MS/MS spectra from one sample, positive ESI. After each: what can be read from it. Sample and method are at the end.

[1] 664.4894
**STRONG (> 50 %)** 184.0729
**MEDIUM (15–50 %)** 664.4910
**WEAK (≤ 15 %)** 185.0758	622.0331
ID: Likely the lipid PC 27:0 (C35H70NO8P, [M+H]+). Elutes at 805 s.
Peak assignments: 184.0729 C5H15NO4P+; 664.4910 C35H71NO8P+ precursor

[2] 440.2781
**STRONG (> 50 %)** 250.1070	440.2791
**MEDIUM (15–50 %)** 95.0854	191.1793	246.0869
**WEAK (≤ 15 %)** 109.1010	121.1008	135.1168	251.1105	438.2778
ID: Best ion formula, uncertain: C27H38NO4+. Possibly formed in the source. Elutes at 806 s.
Peak assignments: 95.0854 C7H11+; 109.1010 C8H13+; 250.1070 C13H16NO4+; 440.2791 C27H38NO4+ precursor

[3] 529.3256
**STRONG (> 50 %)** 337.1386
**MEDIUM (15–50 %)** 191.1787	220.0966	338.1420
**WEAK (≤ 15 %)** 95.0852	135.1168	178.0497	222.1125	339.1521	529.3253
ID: Fragments with one fitting formula: 95.0852 C7H11+. Elutes at 808 s.

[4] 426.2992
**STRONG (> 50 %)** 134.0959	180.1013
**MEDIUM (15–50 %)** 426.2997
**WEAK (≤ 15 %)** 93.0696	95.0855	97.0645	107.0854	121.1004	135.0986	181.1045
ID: Likely formula C27H39NO3 ([M+H]+, ion C27H40NO3+). Elutes at 833 s.
Peak assignments: 93.0696 C7H9+; 95.0855 C7H11+; 97.0645 C6H9O+; 107.0854 C8H11+; 134.0959 C9H12N+; 180.1013 C10H14NO2+; 426.2997 C27H40NO3+ precursor
Chance of each structure for C27H39NO3 [M+H]+: Spongidepsin, C#CCCCC1CC(C)CCC(C)CC(C)C(=O)N(C)C(Cc2ccccc2)C(=O)O1: 44%; not listed: 56%

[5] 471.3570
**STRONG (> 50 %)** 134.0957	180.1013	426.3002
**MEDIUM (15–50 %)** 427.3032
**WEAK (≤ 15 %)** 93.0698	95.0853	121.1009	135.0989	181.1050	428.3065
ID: Best ion formula, uncertain: C29H47N2O3+. Elutes at 834 s.
Peak assignments: 93.0698 C7H9+; 95.0853 C7H11+; 134.0957 C9H12N+; 180.1013 C10H14NO2+; 426.3002 C27H40NO3+ (loss of C2H7N)

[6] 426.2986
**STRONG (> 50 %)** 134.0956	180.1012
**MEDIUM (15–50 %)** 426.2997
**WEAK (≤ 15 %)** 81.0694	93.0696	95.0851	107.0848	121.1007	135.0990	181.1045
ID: Likely formula C27H39NO3 ([M+H]+, ion C27H40NO3+). Elutes at 835 s.
Peak assignments: 81.0694 C6H9+; 93.0696 C7H9+; 95.0851 C7H11+; 107.0848 C8H11+; 134.0956 C9H12N+; 180.1012 C10H14NO2+; 426.2997 C27H40NO3+ precursor
Chance of each structure for C27H39NO3 [M+H]+: Spongidepsin, C#CCCCC1CC(C)CCC(C)CC(C)C(=O)N(C)C(Cc2ccccc2)C(=O)O1: 44%; not listed: 56%

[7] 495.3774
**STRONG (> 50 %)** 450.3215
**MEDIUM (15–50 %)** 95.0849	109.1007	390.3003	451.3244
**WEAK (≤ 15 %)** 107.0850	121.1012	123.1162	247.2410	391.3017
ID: Best ion formula, uncertain: C28H51N2O5+. Elutes at 844 s.
Peak assignments: 95.0849 C7H11+; 107.0850 C8H11+; 109.1007 C8H13+; 123.1162 C9H15+; 247.2410 C18H31+; 390.3003 C24H40NO3+; 450.3215 C26H44NO5+ (loss of C2H7N)

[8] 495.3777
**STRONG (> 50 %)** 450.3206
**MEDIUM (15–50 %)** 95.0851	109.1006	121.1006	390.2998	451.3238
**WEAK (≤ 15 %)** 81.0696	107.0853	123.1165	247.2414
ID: Best ion formula, uncertain: C28H51N2O5+. Elutes at 847 s.
Peak assignments: 81.0696 C6H9+; 95.0851 C7H11+; 107.0853 C8H11+; 109.1006 C8H13+; 123.1165 C9H15+; 247.2414 C18H31+; 390.2998 C24H40NO3+; 450.3206 C26H44NO5+ (loss of C2H7N)

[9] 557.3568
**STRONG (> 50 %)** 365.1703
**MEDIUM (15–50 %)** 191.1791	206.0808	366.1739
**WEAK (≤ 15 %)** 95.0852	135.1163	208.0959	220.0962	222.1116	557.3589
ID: Fragments with one fitting formula: 95.0852 C7H11+. Elutes at 856 s.

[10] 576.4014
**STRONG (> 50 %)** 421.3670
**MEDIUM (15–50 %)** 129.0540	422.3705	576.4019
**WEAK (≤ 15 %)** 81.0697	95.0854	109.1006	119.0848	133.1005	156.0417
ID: Best ion formula, uncertain: C30H59NO7P+. Elutes at 869 s.
Peak assignments: 81.0697 C6H9+; 95.0854 C7H11+; 109.1006 C8H13+; 119.0848 C9H11+; 129.0540 C6H9O3+; 133.1005 C10H13+; 156.0417 C3H11NO4P+; 421.3670 C27H49O3+; 576.4019 C30H59NO7P+ precursor

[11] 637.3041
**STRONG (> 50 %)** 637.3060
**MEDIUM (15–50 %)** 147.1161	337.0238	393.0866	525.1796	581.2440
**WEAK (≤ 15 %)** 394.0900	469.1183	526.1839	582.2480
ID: Likely formula C33H50O8P2 ([M+H]+, ion C33H51O8P2+). Elutes at 899 s.
Peak assignments: 147.1161 C11H15+; 393.0866 C15H23O8P2+; 469.1183 C21H27O8P2+; 525.1796 C25H35O8P2+; 581.2440 C29H43O8P2+ (loss of C4H8); 637.3060 C33H51O8P2+ precursor
Chance of each structure for C33H50O8P2 [M+H]+: CC(C)(C)c1ccc(OP2(=O)OCC3(CO2)COP(=O)(Oc2ccc(C(C)(C)C)cc2C(C)(C)C)OC3)c(C(C)(C)C)c1: 48%; not listed: 52%

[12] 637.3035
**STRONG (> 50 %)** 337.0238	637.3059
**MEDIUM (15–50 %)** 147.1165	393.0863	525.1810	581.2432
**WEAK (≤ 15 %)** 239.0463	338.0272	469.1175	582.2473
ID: Best ion formula, uncertain: C33H51O8P2+. Elutes at 900 s.
Peak assignments: 147.1165 C11H15+; 239.0463 C11H12O4P+; 393.0863 C15H23O8P2+; 469.1175 C21H27O8P2+; 525.1810 C25H35O8P2+; 581.2432 C29H43O8P2+ (loss of C4H8); 637.3059 C33H51O8P2+ precursor
Chance of each structure for C33H50O8P2 [M+H]+: CC(C)(C)c1ccc(OP2(=O)OCC3(CO2)COP(=O)(Oc2ccc(C(C)(C)C)cc2C(C)(C)C)OC3)c(C(C)(C)C)c1: 47%; not listed: 53%

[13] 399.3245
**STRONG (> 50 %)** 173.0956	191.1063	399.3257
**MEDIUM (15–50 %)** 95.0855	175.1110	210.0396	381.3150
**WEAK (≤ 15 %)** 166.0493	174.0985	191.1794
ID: Likely formula C27H42O2 ([M+H]+, ion C27H43O2+). Likely class: Steroids and steroid derivatives. Elutes at 909 s.
Peak assignments: 95.0855 C7H11+; 173.0956 C12H13O+; 175.1110 C12H15O+; 191.1063 C12H15O2+; 381.3150 C27H41O+ (loss of H2O); 399.3257 C27H43O2+ precursor
Chance of each structure for C27H42O2 [M+H]+: CC(C)CCCC(C)C1CCC2C3=C(CCC21C)C1(C)CCC(O)CC1=CC3=O: 44%; CC1=C(C=CC2=CCCC3(C)C2CCC3C(C)CCCC(C)C)CC(O)CC1=O: 6%; not listed: 50%

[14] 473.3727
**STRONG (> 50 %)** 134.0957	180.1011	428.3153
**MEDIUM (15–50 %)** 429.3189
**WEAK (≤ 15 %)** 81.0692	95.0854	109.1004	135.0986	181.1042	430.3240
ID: Best ion formula, uncertain: C29H49N2O3+. Elutes at 912 s.
Peak assignments: 81.0692 C6H9+; 95.0854 C7H11+; 109.1004 C8H13+; 134.0957 C9H12N+; 180.1011 C10H14NO2+; 428.3153 C27H42NO3+ (loss of C2H7N)

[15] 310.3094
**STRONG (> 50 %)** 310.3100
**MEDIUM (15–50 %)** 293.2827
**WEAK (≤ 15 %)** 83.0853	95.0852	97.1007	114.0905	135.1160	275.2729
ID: Likely formula C20H39NO ([M+H]+, ion C20H40NO+). Elutes at 929 s.
Peak assignments: 83.0853 C6H11+; 95.0852 C7H11+; 97.1007 C7H13+; 114.0905 C6H12NO+; 275.2729 C20H35+ (loss of H2O + NH3); 293.2827 C20H37O+ (loss of NH3); 310.3100 C20H40NO+ precursor

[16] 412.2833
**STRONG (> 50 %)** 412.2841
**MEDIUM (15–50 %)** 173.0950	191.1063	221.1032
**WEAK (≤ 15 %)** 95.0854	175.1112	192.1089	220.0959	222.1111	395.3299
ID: Likely formula C26H37NO3 ([M+H]+, ion C26H38NO3+). Elutes at 940 s.
Peak assignments: 95.0854 C7H11+; 173.0950 C12H13O+; 175.1112 C12H15O+; 191.1063 C12H15O2+; 220.0959 C12H14NO3+; 222.1111 C12H16NO3+; 412.2841 C26H38NO3+ precursor
Chance of each structure for C26H37NO3 [M+H]+: C=C1CCCC2C1(C)CCC(C)C2(C)CC1=C(O)C(N2CCCCC2)=CC(=O)C1=O (in silico): 17%; not listed: 83%

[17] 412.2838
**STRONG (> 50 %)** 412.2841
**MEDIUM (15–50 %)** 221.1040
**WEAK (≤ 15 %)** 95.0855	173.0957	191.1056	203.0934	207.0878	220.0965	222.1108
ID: Likely formula C26H37NO3 ([M+H]+, ion C26H38NO3+). Elutes at 948 s.
Peak assignments: 95.0855 C7H11+; 173.0957 C12H13O+; 191.1056 C12H15O2+; 220.0965 C12H14NO3+; 222.1108 C12H16NO3+; 412.2841 C26H38NO3+ precursor
Chance of each structure for C26H37NO3 [M+H]+: C=C1CCCC2C1(C)CCC(C)C2(C)CC1=C(O)C(N2CCCCC2)=CC(=O)C1=O (in silico): 17%; not listed: 83%

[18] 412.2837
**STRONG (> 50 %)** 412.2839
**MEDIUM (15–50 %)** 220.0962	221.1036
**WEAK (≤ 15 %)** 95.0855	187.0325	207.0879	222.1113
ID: Best ion formula, uncertain: C26H38NO3+. Elutes at 950 s.
Peak assignments: 95.0855 C7H11+; 220.0962 C12H14NO3+; 222.1113 C12H16NO3+; 412.2839 C26H38NO3+ precursor
Chance of each structure for C26H37NO3 [M+H]+: C=C1CCCC2C1(C)CCC(C)C2(C)CC1=C(O)C(N2CCCCC2)=CC(=O)C1=O (in silico): 14%; not listed: 86%

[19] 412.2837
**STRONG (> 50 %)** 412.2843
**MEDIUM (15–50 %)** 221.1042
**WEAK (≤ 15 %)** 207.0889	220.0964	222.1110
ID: Best ion formula, uncertain: C26H38NO3+. Elutes at 952 s.
Peak assignments: 220.0964 C12H14NO3+; 222.1110 C12H16NO3+; 412.2843 C26H38NO3+ precursor
Chance of each structure for C26H37NO3 [M+H]+: C=C1CCCC2C1(C)CCC(C)C2(C)CC1=C(O)C(N2CCCCC2)=CC(=O)C1=O (in silico): 14%; not listed: 86%

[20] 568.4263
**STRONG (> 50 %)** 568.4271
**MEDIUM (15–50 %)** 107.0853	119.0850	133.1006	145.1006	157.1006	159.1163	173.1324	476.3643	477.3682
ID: Fragments with one fitting formula: 173.1324 C13H17+, 159.1163 C12H15+, 157.1006 C12H13+, 145.1006 C11H13+, 119.0850 C9H11+, 107.0853 C8H11+. Elutes at 1003 s.

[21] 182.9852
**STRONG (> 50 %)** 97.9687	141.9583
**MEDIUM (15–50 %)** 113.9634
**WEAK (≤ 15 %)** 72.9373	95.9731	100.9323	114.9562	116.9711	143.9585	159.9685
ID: Likely inorganic or metal-containing ion. Elutes at 1346 s.

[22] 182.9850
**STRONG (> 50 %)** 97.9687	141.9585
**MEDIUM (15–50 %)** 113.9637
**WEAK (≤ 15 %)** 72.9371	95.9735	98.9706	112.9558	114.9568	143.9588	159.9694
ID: Likely inorganic or metal-containing ion. Elutes at 1348 s.

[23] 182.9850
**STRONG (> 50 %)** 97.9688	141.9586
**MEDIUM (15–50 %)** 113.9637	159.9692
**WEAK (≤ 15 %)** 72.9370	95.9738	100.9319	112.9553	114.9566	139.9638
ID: Likely inorganic or metal-containing ion. Elutes at 1349 s.

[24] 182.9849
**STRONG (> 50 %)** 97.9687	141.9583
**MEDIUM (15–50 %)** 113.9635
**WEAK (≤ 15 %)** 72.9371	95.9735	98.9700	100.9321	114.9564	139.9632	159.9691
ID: Likely inorganic or metal-containing ion. Elutes at 1354 s.

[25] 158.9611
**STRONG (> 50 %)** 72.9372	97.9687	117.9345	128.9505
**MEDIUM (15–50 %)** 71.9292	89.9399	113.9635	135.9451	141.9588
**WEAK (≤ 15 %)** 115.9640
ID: Reads as iron adduct ion (FeC3H5NO3+). Elutes at 1356 s.

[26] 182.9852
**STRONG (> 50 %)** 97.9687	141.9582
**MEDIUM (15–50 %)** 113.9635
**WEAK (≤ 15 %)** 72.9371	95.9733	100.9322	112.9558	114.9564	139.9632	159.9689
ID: Likely inorganic or metal-containing ion. Elutes at 1356 s.

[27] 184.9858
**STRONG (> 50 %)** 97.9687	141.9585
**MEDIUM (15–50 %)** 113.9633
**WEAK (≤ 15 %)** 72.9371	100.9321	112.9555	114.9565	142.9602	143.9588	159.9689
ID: Likely inorganic or metal-containing ion. Elutes at 1357 s.

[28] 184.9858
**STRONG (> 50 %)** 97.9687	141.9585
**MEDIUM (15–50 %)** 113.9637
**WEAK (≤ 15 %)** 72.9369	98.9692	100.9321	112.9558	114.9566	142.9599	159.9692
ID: Likely inorganic or metal-containing ion. Elutes at 1358 s.

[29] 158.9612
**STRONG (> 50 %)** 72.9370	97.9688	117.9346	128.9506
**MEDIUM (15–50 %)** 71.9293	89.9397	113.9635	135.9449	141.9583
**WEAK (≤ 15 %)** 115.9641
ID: Reads as iron adduct ion (FeC3H5NO3+). Elutes at 1359 s.

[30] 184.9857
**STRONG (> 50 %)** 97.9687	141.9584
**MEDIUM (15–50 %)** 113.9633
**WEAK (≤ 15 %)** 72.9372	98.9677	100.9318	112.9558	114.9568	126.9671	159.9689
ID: Likely inorganic or metal-containing ion. Elutes at 1362 s.

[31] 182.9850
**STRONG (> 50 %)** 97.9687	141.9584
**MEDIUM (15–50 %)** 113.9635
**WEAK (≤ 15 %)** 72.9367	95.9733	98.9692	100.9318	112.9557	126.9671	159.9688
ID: Likely inorganic or metal-containing ion. Elutes at 1382 s.

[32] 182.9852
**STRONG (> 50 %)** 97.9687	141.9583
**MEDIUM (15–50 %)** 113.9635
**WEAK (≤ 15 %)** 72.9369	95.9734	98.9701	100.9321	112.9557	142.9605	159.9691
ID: Likely inorganic or metal-containing ion. Elutes at 1383 s.

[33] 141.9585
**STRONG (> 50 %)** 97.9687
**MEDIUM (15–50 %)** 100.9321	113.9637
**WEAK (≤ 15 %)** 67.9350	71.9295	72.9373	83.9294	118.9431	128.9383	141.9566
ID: Likely inorganic or metal-containing ion. Elutes at 1385 s.

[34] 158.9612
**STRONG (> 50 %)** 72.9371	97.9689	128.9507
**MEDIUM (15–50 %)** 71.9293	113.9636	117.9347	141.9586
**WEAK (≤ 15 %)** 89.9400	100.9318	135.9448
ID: Reads as iron adduct ion (FeC3H5NO3+). Elutes at 1391 s.

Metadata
Sample origin: Spongia (sponge)
Preparation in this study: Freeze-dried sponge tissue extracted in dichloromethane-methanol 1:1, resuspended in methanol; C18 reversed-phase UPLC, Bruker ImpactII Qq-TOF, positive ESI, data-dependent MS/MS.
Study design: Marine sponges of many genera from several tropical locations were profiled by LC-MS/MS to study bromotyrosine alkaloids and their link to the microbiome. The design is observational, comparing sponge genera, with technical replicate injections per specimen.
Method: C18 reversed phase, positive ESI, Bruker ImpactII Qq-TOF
Extract: dichloromethane-methanol (1:1)
Material: frozen sponge tissue
Setting: Solomon Islands
Title: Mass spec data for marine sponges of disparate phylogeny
Keywords: Marine sponge, Natural products
